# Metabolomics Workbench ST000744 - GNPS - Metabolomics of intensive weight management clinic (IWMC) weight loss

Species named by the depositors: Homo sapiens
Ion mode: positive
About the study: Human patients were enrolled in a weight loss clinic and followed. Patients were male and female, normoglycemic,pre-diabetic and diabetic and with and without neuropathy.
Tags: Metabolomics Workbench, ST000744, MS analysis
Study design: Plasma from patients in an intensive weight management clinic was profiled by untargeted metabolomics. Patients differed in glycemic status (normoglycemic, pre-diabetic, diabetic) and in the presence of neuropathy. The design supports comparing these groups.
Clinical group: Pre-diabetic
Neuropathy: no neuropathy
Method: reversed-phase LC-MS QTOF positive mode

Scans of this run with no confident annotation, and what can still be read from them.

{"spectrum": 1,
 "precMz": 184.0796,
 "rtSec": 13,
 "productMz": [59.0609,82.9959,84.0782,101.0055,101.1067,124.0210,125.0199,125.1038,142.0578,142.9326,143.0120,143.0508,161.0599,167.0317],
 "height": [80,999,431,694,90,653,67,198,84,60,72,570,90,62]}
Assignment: By mass alone: 59.0609 C2H7N2+.

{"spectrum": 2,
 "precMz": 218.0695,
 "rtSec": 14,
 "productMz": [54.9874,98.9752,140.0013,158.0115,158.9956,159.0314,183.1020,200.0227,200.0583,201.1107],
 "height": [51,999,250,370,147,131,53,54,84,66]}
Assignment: Reads as calcium adduct ion (CaC7H16NO4+). Estimated probability 0.62.

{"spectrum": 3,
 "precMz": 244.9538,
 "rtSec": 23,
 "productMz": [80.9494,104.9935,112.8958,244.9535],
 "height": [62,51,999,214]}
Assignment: Reads as inorganic or metal-containing ion. Estimated probability 0.80.

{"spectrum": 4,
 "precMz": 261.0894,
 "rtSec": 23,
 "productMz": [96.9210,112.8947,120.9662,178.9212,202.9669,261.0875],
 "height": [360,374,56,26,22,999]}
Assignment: Reads as inorganic or metal-containing ion. Estimated probability 0.80.

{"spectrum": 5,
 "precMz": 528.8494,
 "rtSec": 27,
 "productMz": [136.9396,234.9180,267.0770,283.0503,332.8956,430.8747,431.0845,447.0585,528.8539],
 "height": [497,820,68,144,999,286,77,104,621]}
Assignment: Reads as inorganic or metal-containing ion. Estimated probability 0.80.

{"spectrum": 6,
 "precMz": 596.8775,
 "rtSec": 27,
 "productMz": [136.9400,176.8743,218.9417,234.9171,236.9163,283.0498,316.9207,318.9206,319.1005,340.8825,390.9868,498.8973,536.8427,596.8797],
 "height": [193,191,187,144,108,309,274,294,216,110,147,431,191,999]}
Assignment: Reads as inorganic or metal-containing ion. Estimated probability 0.80.

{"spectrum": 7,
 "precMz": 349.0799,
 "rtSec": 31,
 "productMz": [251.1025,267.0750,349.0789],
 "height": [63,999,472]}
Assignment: Tentative formulas, best first: C10H23O9P2+ (score 0.10, explains 83%).

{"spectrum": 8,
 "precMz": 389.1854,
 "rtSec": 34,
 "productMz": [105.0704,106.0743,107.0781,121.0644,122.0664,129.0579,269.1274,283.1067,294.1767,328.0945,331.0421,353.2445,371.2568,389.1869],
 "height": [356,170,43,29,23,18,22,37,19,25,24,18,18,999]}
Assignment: Tentative formulas, best first: C24H25N2O3+ (score 0.28, explains 56%). By mass alone: 105.0704 C8H9+.

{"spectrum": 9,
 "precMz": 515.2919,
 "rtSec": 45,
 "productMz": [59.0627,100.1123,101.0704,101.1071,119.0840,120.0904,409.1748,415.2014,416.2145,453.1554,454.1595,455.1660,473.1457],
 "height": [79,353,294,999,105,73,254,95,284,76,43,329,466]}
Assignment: By mass alone: 101.1071 C5H13N2+, 101.0704 C4H9N2O+, 100.1123 C6H14N+.

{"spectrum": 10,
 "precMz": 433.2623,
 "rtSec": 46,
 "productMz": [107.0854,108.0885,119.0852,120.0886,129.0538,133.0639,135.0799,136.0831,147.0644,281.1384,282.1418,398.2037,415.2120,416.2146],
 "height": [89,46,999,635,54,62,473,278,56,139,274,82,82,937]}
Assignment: By mass alone: 119.0852 C9H11+, 107.0854 C8H11+.

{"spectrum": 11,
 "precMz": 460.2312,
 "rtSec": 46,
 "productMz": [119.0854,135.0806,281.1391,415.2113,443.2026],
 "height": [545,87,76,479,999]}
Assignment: Ion C25H34NO7+, likely [M+NH4]+ of C25H30O7; structure open. This scan alone may not settle the call. Estimated probability 0.81.
Peak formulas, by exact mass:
119.0854 = C9H11+
135.0806 = C9H11O+
281.1391 = C15H21O5+
415.2113 = C24H31O6+ loss of CH3NO

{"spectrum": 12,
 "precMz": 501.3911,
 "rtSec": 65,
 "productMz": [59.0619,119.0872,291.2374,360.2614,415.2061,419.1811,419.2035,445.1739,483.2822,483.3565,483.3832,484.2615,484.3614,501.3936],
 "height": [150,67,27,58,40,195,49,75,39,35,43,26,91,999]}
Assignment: Precursor loses NH3 to 484.3614.

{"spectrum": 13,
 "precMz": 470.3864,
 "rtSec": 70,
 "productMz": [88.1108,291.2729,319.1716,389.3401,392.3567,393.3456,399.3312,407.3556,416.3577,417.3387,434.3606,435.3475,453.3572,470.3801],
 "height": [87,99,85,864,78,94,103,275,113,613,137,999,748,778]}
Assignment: Best ion formula, uncertain: C27H52NO5+. This scan alone may not settle the call. Estimated probability 0.66.
Peak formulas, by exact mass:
389.3401 = C26H45O2+ loss of CH7NO3
434.3606 = C27H48NO3+ loss of 2 H2O
435.3475 = C27H47O4+ loss of H2O + NH3
453.3572 = C27H49O5+ loss of NH3
470.3801 = C27H52NO5+ precursor

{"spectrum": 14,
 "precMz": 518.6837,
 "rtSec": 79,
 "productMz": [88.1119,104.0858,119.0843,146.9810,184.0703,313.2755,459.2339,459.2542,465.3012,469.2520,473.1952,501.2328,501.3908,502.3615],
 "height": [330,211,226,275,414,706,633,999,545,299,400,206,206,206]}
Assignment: By mass alone: 88.1119 C5H14N+.

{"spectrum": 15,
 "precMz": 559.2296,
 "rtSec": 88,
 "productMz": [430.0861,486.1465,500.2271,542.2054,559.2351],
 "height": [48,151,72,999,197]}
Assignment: Not annotated.

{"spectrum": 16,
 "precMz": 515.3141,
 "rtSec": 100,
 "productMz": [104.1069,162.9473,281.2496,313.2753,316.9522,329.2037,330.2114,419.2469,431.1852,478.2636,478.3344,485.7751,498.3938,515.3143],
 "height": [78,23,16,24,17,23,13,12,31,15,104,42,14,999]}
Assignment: By mass alone: 104.1069 C5H14NO+. Commonly read as 104.1069 (choline), though other structures fit.

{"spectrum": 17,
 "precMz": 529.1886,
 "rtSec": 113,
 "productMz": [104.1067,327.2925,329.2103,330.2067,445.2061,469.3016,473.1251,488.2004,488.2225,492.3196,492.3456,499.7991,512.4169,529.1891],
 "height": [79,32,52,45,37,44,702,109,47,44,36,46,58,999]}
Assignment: Precursor loses C4H8 to 473.1251. By mass alone: 104.1067 C5H14NO+.

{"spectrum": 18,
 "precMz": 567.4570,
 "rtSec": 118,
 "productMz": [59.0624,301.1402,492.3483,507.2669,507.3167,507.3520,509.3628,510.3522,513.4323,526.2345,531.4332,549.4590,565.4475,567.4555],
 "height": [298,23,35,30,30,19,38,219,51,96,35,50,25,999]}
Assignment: Best ion formula, uncertain: C29H63N2O8+. This ion alone may not settle the call.

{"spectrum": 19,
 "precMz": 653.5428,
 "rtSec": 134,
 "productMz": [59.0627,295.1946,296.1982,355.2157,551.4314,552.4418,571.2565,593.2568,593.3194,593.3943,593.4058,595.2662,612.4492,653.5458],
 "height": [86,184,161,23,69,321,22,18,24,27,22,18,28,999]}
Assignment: Best ion formula, uncertain: C38H73N2O6+. This ion alone may not settle the call.

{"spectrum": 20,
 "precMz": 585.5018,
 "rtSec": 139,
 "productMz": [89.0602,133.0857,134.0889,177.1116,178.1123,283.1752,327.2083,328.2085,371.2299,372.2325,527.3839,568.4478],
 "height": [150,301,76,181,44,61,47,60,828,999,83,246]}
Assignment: By mass alone: 133.0857 C6H13O3+, 89.0602 C4H9O2+. Commonly read as 133.0857 (polyethylene glycol unit), though other structures fit.

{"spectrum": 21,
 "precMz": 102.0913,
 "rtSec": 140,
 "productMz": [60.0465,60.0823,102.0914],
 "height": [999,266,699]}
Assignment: Best ion formula, uncertain: C5H12NO+.

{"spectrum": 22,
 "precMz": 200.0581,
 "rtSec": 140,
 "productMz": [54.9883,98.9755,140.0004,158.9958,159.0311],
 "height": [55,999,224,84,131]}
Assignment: Reads as calcium adduct ion (CaC7H14NO3+). Estimated probability 0.58.

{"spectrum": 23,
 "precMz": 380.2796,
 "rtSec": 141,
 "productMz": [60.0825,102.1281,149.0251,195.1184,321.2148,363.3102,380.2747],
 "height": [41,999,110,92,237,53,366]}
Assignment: Tentative formulas, best first: C22H38NO4+ (score 0.64, explains 41%). By mass alone: 102.1281 C6H16N+.

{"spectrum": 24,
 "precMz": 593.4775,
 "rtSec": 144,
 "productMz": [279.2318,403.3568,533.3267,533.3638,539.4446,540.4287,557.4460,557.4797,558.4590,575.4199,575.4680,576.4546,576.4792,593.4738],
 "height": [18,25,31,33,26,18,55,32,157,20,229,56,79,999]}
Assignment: Composition C36H65O6+; not identified further.

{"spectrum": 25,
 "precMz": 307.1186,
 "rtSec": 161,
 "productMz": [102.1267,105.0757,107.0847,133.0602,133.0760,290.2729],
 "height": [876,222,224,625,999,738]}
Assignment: By mass alone: 133.0760 C8H9N2+, 107.0847 C8H11+, 102.1267 C6H16N+.

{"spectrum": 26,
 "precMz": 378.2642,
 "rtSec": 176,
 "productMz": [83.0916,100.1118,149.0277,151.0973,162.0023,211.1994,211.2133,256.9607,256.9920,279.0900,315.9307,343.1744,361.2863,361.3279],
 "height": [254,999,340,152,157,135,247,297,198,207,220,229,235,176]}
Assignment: Best ion formula, uncertain: C22H36NO4+.

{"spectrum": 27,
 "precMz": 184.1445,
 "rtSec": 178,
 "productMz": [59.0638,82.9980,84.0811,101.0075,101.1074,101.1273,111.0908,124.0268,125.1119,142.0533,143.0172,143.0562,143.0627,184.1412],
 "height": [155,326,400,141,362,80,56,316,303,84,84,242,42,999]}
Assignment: By mass alone: 111.0908 C6H11N2+, 101.1074 C5H13N2+, 84.0811 C5H10N+. Commonly read as 84.0811 (lysine or pipecolate immonium), though other structures fit.

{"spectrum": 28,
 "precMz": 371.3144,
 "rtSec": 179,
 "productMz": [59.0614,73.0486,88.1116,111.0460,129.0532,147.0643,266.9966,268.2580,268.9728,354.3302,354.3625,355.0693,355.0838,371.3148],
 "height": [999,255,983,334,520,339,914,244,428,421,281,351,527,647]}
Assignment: Composition C22H43O4+; not identified further. This scan alone may not settle the call.

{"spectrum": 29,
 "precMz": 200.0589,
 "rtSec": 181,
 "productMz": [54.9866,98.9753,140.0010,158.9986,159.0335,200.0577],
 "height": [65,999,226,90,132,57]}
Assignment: Reads as calcium adduct ion (CaC7H14NO3+). Estimated probability 0.58.
